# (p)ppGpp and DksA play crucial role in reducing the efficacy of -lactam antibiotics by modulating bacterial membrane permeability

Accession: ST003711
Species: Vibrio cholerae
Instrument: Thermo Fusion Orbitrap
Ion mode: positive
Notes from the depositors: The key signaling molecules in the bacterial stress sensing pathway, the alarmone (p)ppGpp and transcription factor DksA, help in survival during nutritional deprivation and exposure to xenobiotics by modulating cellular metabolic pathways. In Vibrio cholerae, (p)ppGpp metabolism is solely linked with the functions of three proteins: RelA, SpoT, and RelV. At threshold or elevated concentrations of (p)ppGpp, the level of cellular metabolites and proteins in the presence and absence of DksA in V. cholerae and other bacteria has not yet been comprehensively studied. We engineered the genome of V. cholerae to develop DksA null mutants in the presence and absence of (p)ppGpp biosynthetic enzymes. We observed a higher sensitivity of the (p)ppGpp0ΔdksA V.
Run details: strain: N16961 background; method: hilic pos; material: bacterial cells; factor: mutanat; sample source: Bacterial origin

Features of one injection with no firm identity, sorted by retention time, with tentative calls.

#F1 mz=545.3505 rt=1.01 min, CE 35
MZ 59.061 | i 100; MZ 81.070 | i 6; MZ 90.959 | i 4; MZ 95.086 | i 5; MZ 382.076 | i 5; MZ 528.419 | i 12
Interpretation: Best ion formula, uncertain: C31H50N2O4P+. This ion alone may not settle the call. Estimated probability 0.73.
Assigned peaks: 59.061 = C2H7N2+ | 81.070 = C6H9+ | 90.959 = CO3P+ | 95.086 = C7H11+

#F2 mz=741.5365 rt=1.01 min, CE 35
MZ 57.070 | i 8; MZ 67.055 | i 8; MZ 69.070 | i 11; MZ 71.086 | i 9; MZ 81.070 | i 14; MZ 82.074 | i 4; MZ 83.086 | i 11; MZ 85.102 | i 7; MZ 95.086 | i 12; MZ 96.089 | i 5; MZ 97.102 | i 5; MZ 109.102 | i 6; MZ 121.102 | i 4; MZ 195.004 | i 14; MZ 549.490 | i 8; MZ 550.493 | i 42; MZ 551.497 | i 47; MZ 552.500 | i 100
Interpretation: No formula scored well. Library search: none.

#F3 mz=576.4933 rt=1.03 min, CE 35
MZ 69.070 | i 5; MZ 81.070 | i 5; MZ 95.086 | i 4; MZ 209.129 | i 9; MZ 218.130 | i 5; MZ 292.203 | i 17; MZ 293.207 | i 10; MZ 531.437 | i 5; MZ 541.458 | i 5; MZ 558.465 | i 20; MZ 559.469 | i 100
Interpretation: The ion is C34H63N4O3+. The selected precursor is its M+1 isotope peak.

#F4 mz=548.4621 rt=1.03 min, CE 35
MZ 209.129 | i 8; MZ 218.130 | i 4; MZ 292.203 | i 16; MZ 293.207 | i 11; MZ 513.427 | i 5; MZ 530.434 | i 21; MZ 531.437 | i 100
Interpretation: Best ion formula, uncertain: C32H59N4O3+. The selected precursor is its M+1 isotope peak.

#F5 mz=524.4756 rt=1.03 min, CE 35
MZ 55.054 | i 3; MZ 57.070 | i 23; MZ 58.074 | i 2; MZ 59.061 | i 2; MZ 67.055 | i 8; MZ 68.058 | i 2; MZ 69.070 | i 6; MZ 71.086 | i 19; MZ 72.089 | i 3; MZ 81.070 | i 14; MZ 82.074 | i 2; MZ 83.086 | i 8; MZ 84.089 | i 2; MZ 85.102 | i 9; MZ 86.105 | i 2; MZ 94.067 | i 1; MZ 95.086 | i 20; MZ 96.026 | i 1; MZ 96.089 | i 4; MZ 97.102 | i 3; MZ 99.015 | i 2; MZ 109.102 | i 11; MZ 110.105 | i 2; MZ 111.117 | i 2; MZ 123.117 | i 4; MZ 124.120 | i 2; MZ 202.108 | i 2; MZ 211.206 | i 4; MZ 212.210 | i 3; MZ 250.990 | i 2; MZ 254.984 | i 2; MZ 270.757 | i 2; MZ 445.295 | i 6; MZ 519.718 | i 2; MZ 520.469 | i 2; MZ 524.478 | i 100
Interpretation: Best ion formula, uncertain: C33H63O4+.

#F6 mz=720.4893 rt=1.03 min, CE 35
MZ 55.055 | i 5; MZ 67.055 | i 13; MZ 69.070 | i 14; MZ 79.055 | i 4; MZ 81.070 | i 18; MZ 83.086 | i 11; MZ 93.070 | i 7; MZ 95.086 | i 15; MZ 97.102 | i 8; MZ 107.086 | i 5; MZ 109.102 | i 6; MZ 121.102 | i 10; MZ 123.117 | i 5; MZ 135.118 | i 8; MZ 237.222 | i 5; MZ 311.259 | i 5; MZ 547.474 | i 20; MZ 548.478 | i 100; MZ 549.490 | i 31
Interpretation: The ion is C38H72O10P+. Class: Glycerophospholipids. The selected precursor is its M+1 isotope peak. Estimated probability 0.95.

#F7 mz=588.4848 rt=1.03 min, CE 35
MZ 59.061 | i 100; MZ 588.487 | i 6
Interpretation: Best ion formula, uncertain: C34H62N5O3+. This ion alone may not settle the call. Estimated probability 0.79.
Assigned peaks: 59.061 = C2H7N2+ | 588.487 = C34H62N5O3+ (precursor)

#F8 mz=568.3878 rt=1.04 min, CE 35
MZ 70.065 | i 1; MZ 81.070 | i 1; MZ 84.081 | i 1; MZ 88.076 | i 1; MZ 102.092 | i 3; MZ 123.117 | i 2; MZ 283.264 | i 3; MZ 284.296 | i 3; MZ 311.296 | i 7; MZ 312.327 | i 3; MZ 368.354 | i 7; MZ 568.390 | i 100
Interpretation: Ion C32H55KN3O3+, likely [M+K]+ of C32H55N3O3; structure open. This ion alone may not settle the call. Estimated probability 0.76.
Assigned peaks: 70.065 = C4H8N+ | 81.070 = C6H9+ | 84.081 = C5H10N+ | 88.076 = C4H10NO+ | 102.092 = C5H12NO+ | 123.117 = C9H15+ | 283.264 = C18H35O2+ | 284.296 = C18H38NO+ | 311.296 = C20H39O2+ | 312.327 = C20H42NO+ | 368.354 = C23H46NO2+ | 568.390 = C32H55KN3O3+ (precursor)

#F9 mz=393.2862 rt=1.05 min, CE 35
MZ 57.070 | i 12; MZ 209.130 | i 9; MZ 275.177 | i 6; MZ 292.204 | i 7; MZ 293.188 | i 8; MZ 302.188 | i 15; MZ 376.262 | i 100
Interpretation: Tentatively CC(C)(C)C(=O)Nc1cc(NC(=O)C(C)(C)C)cc(NC(=O)C(C)(C)C)c1 (C21H33N3O3, [M+NH4]+). Class: Benzene and substituted derivatives. Estimated probability 0.65.
Assigned peaks: 57.070 = C4H9+ | 209.130 = C11H17N2O2+ | 275.177 = C16H23N2O2+ | 292.204 = C16H26N3O2+ | 293.188 = C16H25N2O3+ | 302.188 = C19H26O3+• | 376.262 = C21H34N3O3+ (loss of NH3)
Candidates for C21H33N3O3 [M+NH4]+, with the chance of each: CC(C)(C)C(=O)Nc1cc(NC(=O)C(C)(C)C)cc(NC(=O)C(C)(C)C)c1 65% | N-[3,5-bis(2-methylbutanoylamino)phenyl]-2-methylbutanamide, CCC(C)C(=O)Nc1cc(NC(=O)C(C)CC)cc(NC(=O)C(C)CC)c1 5% | other 30%

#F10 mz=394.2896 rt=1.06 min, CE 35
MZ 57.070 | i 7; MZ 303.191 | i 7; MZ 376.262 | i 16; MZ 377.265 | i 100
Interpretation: Best ion formula, uncertain: C21H37N4O3+. The selected precursor is its M+1 isotope peak.

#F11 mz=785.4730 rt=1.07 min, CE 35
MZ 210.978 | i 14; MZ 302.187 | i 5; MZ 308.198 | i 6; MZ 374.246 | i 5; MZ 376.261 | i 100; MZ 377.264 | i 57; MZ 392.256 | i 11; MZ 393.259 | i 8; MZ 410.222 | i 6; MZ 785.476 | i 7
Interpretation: The ion is C40H75KO10P+. This ion alone may not settle the call.

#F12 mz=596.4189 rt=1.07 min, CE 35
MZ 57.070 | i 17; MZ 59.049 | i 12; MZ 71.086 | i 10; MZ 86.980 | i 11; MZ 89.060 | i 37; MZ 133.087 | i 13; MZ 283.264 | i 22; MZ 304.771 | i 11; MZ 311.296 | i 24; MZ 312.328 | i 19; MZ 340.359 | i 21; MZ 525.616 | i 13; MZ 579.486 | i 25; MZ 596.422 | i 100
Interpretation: Best ion formula, uncertain: C34H59KN3O3+. This ion alone may not settle the call. Estimated probability 0.74.
Assigned peaks: 57.070 = C4H9+ | 59.049 = C3H7O+ | 71.086 = C5H11+ | 283.264 = C18H35O2+ | 311.296 = C20H39O2+ | 312.328 = C20H42NO+ | 340.359 = C22H46NO+ | 596.422 = C34H59KN3O3+ (precursor)

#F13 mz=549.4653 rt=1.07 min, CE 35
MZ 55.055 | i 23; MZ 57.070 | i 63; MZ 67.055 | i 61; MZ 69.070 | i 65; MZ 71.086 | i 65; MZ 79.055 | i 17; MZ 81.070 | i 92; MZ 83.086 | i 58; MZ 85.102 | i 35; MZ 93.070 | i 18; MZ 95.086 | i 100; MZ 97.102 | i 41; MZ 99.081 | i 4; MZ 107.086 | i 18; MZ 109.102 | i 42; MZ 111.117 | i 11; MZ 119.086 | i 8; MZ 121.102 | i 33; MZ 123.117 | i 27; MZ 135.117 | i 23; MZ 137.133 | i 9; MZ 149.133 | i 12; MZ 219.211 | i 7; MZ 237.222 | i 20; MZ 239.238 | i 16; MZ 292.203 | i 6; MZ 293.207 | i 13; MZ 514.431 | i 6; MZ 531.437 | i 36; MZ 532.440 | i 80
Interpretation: Best ion formula, uncertain: C32H59N4O3+. The selected precursor is its M+2 isotope peak. Estimated probability 0.68. The spectrum may be mixed.

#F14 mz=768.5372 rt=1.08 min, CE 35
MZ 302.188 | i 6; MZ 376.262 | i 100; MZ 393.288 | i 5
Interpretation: Tentatively CC(C)(C)C(=O)Nc1cc(NC(=O)C(C)(C)C)cc(NC(=O)C(C)(C)C)c1 (C21H33N3O3, [2M+NH4]+). Class: Benzene and substituted derivatives. This ion alone may not settle the call. Estimated probability 0.53.
Assigned peaks: 302.188 = C17H24N3O2+ | 376.262 = C21H34N3O3+ | 393.288 = C21H37N4O3+

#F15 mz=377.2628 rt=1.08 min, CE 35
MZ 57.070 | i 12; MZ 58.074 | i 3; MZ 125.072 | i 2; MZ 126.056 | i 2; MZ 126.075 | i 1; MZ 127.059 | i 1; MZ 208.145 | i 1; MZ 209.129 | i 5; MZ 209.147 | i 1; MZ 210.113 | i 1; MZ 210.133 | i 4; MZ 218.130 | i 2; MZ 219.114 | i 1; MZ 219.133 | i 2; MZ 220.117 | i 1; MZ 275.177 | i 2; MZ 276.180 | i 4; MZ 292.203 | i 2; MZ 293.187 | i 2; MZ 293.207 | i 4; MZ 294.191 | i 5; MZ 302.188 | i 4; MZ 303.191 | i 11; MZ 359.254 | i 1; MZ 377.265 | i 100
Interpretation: The ion is C21H34N3O3+. The selected precursor is its M+1 isotope peak.

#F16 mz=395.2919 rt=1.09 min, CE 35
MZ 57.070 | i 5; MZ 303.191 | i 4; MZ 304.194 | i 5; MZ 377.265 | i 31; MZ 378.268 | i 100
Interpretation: Neutral losses: NH3 to 378.268. No formula scored well. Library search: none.
